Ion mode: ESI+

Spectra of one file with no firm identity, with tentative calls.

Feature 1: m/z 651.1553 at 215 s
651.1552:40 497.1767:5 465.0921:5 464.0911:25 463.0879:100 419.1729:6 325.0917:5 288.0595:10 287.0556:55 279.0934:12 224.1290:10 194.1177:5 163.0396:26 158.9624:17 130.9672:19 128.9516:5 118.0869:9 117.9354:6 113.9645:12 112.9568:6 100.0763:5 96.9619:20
Likely formula C29H30O17 ([M+H]+, ion C29H31O17+). This scan alone may not settle the call. (p = 0.92).
Annotated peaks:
- 163.0396 C9H7O3+
- 287.0556 C15H11O6+
- 325.0917 C15H17O8+
- 419.1729 C22H27O8+
- 463.0879 C21H19O12+
- 651.1552 precursor

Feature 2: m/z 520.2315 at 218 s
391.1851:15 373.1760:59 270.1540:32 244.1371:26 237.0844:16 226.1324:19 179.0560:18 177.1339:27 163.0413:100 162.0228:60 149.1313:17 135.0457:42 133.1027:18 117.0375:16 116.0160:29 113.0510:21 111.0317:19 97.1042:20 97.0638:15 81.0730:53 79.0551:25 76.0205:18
Small ions: 133.1027 C10H13+, 79.0551 C6H7+. No confident formula. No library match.

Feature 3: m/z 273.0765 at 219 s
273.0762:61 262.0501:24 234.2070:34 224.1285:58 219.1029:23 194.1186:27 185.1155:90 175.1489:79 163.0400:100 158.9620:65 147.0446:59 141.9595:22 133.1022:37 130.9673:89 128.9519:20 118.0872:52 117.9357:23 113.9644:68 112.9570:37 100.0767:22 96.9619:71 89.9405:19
Ion formula probably C15H13O5+. Much of the strong signal is not assigned to this ion.

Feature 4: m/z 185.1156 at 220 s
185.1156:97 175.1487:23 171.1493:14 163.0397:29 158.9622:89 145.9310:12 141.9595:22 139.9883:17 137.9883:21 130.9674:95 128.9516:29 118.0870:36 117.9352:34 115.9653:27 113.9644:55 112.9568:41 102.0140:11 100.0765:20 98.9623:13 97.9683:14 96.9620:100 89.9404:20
Small ions: 118.0870 C5H12NO2+. No confident formula. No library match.

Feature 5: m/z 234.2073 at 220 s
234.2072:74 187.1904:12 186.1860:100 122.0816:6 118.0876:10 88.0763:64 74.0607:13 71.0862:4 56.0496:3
[M+H]+ of C12H27NO3; best candidate, uncertain: N,N-bis(2-hydroxyethyl)octan-1-amine oxide, CCCCCCCC[N+]([O-])(CCO)CCO. (p = 0.52).
Annotated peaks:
- 71.0862 C5H11+
- 74.0607 C3H8NO+
- 88.0763 C4H10NO+
- 118.0876 C5H12NO2+
- 122.0816 C4H12NO3+
- 186.1860 C11H24NO+
- 234.2072 precursor
Structure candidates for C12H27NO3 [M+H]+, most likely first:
- N,N-bis(2-hydroxyethyl)octan-1-amine oxide, CCCCCCCC[N+]([O-])(CCO)CCO: 0.52
- CCCCC(CC)C[N+]([O-])(CCO)CCO (in silico): 0.04
- other: 0.44

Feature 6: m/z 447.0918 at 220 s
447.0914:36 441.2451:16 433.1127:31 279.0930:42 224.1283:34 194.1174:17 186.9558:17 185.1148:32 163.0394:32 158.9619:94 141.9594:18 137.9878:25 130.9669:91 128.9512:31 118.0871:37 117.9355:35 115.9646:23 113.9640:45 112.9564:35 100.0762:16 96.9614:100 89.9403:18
The ion is C21H19O11+. This scan alone may not settle the call. Much of the strong signal is not assigned to this ion.

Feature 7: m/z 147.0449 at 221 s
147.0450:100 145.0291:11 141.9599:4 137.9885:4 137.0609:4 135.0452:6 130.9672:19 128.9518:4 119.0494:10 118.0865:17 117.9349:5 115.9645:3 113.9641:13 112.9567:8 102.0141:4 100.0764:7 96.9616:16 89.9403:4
Ion formula probably C9H7O2+. Possibly formed in the source.

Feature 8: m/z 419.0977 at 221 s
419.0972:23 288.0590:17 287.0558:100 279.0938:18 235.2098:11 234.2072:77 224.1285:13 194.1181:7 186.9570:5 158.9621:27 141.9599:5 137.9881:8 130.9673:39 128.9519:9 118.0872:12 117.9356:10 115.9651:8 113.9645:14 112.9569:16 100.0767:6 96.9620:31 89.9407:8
The ion is C20H19O10+. This scan alone may not settle the call. Much of the strong signal is not assigned to this ion.

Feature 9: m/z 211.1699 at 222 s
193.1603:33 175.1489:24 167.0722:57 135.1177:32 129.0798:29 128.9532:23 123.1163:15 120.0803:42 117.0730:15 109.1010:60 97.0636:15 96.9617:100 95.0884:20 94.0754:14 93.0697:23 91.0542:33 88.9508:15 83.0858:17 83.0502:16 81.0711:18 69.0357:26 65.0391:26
Precursor loses H2O to 193.1603, 2 H2O to 175.1489. Small ions: 135.1177 C10H15+, 83.0858 C6H11+, 83.0502 C5H7O+, 81.0711 C6H9+, 65.0391 C5H5+. No confident formula. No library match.

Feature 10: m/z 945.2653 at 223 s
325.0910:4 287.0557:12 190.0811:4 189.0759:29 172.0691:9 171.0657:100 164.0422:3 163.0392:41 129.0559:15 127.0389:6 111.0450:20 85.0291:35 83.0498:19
Small ions: 129.0559 C6H9O3+, 85.0291 C4H5O2+. No confident formula. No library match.

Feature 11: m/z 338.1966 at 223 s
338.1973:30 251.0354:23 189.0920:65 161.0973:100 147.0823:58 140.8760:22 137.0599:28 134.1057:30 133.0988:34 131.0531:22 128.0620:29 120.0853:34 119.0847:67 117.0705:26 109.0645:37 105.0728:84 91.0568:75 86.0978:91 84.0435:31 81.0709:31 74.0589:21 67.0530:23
Likely formula C18H27NO5 ([M+H]+, ion C18H28NO5+).

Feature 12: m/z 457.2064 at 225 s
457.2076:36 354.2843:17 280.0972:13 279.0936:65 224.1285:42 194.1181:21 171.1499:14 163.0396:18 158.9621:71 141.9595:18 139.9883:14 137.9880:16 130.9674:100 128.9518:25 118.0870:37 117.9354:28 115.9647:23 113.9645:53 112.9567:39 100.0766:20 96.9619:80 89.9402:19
Ion formula probably C22H33O10+. This scan alone may not settle the call. Much of the strong signal is not assigned to this ion.

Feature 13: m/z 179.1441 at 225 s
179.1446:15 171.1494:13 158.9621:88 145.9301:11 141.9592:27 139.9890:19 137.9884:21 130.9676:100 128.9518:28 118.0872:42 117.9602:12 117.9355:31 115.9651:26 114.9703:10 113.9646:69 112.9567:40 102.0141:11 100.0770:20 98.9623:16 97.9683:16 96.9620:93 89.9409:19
No confident formula. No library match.

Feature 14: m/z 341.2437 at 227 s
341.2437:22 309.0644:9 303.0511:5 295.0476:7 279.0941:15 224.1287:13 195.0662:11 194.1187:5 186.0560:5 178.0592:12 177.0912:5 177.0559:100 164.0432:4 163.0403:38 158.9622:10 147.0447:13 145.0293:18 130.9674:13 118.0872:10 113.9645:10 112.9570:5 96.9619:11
Likely formula C18H32N2O4 ([M+H]+, ion C18H33N2O4+). This scan alone may not settle the call. (p = 0.81).
Annotated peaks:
- 118.0872 C5H12NO2+
- 145.0293 C9H5O2+
- 147.0447 C9H7O2+
- 163.0403 C9H7O3+
- 177.0559 C10H9O3+
- 177.0912 C11H13O2+
- 194.1187 C11H16NO2+
- 224.1287 C12H18NO3+
- 341.2437 precursor

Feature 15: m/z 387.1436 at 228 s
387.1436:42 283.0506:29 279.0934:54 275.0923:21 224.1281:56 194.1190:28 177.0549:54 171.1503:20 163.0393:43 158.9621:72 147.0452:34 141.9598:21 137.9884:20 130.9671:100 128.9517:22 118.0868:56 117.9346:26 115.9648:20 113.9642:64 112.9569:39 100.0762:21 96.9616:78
Ion formula probably C21H23O7+. This scan alone may not settle the call. Much of the strong signal is not assigned to this ion.

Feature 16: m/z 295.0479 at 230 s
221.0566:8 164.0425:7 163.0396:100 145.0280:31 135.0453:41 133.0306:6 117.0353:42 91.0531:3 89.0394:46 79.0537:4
The ion is C13H11O8+. (p = 1.00).
Annotated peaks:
- 89.0394 C7H5+
- 117.0353 C8H5O+
- 135.0453 C8H7O2+
- 163.0396 C9H7O3+
Structure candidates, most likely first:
- caftaric acid, O=C(C=Cc1ccc(O)c(O)c1)OC(C(=O)O)C(O)C(=O)O as [M+H-H2O]+: 0.30
- O=C(O)C=C(OC(=O)C=Cc1ccc(O)c(O)c1)C(=O)O as [M+H]+ (in silico): 0.08
- other: 0.62

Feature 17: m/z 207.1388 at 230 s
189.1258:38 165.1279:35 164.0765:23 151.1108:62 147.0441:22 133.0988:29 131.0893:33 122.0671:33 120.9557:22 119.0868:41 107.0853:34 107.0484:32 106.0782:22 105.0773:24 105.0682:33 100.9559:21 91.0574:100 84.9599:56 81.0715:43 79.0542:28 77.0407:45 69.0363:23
The ion is C13H19O2+. Much of the strong signal is not assigned to this ion.

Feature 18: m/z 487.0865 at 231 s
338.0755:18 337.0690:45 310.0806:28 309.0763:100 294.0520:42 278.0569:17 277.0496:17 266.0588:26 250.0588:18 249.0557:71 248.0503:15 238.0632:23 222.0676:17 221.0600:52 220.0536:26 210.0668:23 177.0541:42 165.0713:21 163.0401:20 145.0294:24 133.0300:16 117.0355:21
Likely calcium adduct ion: CaC17H23N2O12+. (p = 0.63)

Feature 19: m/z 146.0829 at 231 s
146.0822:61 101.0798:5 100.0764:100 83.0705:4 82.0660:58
Precursor loses CH2O2 + H2O to 82.0660. Small ions: 82.0660 C5H8N+. No confident formula. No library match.

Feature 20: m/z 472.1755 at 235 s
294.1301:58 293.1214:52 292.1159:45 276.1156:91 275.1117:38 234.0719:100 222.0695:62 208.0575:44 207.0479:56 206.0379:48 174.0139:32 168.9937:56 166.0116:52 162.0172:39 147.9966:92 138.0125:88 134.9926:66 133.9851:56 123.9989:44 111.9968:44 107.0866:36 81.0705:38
Small ions: 107.0866 C8H11+, 81.0705 C6H9+. No confident formula. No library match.

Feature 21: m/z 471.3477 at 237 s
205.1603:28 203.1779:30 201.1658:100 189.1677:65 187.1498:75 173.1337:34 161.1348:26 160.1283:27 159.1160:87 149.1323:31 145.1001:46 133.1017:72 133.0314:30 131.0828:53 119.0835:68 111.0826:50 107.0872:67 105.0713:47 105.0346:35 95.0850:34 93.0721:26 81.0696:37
The ion is C30H47O4+.

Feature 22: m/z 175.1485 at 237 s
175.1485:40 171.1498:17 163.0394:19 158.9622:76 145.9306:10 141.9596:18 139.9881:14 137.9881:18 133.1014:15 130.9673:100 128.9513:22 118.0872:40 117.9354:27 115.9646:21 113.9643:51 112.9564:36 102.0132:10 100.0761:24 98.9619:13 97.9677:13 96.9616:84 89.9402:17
The ion is C13H19+. This scan alone may not settle the call. Much of the strong signal is not assigned to this ion.
